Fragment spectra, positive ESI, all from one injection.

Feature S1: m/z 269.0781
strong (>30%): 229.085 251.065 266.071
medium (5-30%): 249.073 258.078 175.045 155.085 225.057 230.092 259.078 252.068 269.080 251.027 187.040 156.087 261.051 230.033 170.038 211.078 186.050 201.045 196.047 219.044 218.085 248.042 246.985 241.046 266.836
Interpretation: Ion formula probably C14H14NaO4+. tR 326 s.

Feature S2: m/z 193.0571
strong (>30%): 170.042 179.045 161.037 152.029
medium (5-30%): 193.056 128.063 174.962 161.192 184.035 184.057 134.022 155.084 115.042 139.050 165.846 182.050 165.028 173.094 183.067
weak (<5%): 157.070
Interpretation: Reads as calcium adduct ion (CaC6H17O2S+). tR 326 s.

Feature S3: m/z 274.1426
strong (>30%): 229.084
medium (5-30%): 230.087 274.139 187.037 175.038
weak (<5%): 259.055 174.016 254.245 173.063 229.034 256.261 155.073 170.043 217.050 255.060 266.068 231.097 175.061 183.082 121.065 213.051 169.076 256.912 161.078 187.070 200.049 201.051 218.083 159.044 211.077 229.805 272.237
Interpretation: Ion formula probably C16H20NO3+. This scan alone may not settle the call. tR 328 s.
Annotated peaks: 229.084 = C14H13O3+ (C2H7N lost) | 187.037 = C11H7O3+ (C5H13N lost) | 175.038 = C10H7O3+ (C6H13N lost)

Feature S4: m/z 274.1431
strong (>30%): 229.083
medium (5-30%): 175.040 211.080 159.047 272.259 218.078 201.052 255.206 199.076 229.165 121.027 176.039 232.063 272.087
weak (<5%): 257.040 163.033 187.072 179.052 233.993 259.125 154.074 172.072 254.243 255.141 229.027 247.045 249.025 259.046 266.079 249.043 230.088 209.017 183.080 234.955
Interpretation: Ion formula probably C16H20NO3+. tR 330 s.
Annotated peaks: 229.083 = C14H13O3+ (C2H7N lost) | 218.078 = C12H12NO3+ (C4H8 lost) | 199.076 = C13H11O2+ (C3H9NO lost) | 175.040 = C10H7O3+ (C6H13N lost) | 121.027 = C7H5O2+ (C9H15NO lost)

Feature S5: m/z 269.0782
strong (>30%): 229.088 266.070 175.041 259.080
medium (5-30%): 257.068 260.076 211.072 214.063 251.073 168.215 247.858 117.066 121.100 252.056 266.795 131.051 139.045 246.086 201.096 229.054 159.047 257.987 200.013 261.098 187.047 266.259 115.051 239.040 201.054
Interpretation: Ion formula C14H14NaO4+; adduct and structure open. This scan alone may not settle the call. Some main peaks are unassigned, so the spectrum may be mixed. tR 330 s.

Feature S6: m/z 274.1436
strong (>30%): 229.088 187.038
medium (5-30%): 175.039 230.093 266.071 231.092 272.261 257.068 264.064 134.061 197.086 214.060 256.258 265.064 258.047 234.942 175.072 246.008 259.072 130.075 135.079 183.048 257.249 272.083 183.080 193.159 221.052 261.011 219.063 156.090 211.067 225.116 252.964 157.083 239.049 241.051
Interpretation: Ion formula probably C16H20NO3+. tR 331 s.

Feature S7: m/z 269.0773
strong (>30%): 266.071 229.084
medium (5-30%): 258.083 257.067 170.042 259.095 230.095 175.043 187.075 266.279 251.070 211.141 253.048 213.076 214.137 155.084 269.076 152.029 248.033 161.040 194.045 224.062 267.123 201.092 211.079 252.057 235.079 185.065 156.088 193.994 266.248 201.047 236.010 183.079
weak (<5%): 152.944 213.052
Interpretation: Ion formula probably C14H14NaO4+. This scan alone may not settle the call. Some main peaks are unassigned, so the spectrum may be mixed. tR 331 s.

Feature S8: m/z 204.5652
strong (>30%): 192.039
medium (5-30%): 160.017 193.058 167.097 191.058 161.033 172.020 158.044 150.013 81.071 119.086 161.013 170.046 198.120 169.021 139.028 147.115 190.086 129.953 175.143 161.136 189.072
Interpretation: Unassigned. tR 333 s.

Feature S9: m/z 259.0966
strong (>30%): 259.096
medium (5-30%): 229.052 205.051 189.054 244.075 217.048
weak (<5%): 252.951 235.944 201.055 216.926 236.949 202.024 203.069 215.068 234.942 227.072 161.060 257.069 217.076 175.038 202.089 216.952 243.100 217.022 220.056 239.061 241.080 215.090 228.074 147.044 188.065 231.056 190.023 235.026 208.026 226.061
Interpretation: Likely formula C15H14O4 ([M+H]+, ion C15H15O4+). tR 334 s.

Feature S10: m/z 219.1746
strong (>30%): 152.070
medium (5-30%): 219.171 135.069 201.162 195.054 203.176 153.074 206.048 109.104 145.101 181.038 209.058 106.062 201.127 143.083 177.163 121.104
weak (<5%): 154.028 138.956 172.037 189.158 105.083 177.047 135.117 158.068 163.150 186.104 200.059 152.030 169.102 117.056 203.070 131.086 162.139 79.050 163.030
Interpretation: Ion formula probably C15H23O+. Some main peaks are unassigned, so the spectrum may be mixed. tR 335 s.

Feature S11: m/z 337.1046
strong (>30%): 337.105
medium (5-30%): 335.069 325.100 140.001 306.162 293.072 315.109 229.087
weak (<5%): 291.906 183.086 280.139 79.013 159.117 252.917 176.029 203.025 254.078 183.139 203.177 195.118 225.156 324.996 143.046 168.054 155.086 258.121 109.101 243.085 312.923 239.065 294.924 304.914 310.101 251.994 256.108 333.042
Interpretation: Ion formula probably C18H18NaO5+. Another ion of the same compound would help confirm this. tR 335 s.

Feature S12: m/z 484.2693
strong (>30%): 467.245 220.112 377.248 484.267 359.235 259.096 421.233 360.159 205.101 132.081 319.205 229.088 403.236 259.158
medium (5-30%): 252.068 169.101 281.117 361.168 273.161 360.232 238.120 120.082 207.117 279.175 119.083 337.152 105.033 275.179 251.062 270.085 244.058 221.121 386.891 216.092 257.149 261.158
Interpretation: Ion formula probably C28H38NO6+. This scan alone may not settle the call. tR 340 s.
Annotated peaks: 484.267 = precursor | 421.233 = C27H33O4+ (CH5NO2 lost) | 377.248 = C26H33O2+ (C2H5NO4 lost) | 360.232 = C25H30NO+ (C3H8O5 lost) | 359.235 = C26H31O+ (C2H7NO5 lost) | 319.205 = C23H27O+ (C5H11NO5 lost) | 281.117 = C18H17O3+ | 279.175 = C20H23O+ | 275.179 = C21H23+ | 273.161 = C21H21+ | 259.096 = C15H15O4+ | 244.058 = C13H10NO4+ | 238.120 = C16H16NO+ | 220.112 = C16H14N+ | 207.117 = C16H15+ | 205.101 = C16H13+ | 169.101 = C13H13+ | 105.033 = C7H5O+

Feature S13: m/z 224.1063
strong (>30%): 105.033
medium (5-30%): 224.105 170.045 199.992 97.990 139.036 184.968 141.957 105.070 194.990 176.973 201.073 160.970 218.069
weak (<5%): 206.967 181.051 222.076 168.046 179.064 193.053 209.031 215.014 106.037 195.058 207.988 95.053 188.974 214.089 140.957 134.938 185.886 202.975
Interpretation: Ion formula C15H14NO+; adduct and structure open. This scan alone may not settle the call. tR 341 s.
Annotated peaks: 224.105 = precursor | 105.070 = C8H9+ (C7H5NO lost) | 105.033 = C7H5O+ (C8H9N lost)

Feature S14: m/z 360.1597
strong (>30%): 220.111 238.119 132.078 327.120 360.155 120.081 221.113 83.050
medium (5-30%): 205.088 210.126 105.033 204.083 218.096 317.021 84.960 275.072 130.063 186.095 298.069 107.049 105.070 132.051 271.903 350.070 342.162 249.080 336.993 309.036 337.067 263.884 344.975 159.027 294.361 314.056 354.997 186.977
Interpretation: Likely formula C23H21NO3 ([M+H]+, ion C23H22NO3+). tR 342 s.

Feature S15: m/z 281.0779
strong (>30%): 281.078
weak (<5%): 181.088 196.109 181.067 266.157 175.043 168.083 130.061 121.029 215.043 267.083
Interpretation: Ion formula probably C15H14NaO4+. This scan alone may not settle the call. tR 348 s.

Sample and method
Species: Citrus sinensis
Instrument: maXis 4G
Preparation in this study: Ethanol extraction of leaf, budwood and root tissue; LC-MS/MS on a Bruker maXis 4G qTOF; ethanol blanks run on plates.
Sample metadata: setting: orchard grove; genotype: rootstock 897 (Cleo x Flying Dragon Trifoliate); extract: ethanol; disease rating: 3; material: Roots; health: Non-Survivor; strain: Ruby Red scion
Data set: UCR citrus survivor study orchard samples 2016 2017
